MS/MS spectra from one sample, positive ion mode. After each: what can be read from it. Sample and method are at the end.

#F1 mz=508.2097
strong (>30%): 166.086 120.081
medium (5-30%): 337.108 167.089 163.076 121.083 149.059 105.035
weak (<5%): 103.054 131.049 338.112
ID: Best ion formula, uncertain: C21H34NO13+. This ion alone may not settle the call. RT = 32 s.
Peak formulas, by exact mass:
- 166.086 C9H12NO2+
- 163.076 C10H11O2+
- 149.059 C9H9O2+
- 131.049 C9H7O+
- 120.081 C8H10N+
- 105.035 C7H5O+
- 103.054 C8H7+

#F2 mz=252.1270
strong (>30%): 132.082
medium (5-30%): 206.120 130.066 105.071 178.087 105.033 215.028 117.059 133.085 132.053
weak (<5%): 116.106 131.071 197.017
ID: Formula candidates: C10H22NO4S+ (76% of fragment height). Neutral losses: CH2O2 to 206.120. RT = 134 s

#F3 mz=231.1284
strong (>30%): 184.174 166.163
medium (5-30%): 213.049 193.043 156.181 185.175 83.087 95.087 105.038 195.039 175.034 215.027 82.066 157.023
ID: Low-mass fragments fit 95.087 C7H11+, 83.087 C6H11+, 82.066 C5H8N+. RT = 181 s

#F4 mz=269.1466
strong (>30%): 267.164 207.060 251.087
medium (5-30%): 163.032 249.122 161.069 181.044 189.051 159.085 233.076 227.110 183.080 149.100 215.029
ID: Unassigned. RT = 192 s

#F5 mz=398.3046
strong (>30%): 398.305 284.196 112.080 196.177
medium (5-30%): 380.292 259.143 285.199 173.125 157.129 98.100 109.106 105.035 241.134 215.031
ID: Neutral losses: H2O to 380.292. RT = 264 s

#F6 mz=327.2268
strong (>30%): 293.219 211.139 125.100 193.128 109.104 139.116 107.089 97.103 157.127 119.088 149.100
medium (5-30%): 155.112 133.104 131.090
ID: No confident match or formula. RT = 296 s

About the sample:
Source: Homo sapiens
MS platform: maXis
Study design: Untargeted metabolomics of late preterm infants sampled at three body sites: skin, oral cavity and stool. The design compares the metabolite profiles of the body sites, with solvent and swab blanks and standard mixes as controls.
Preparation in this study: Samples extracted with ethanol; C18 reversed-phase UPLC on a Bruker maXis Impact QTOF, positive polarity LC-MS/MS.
Clinical group: healthy late preterm infant
Method: C18 RP-UPLC maXis Impact positive mode
Material: oral cavity swab
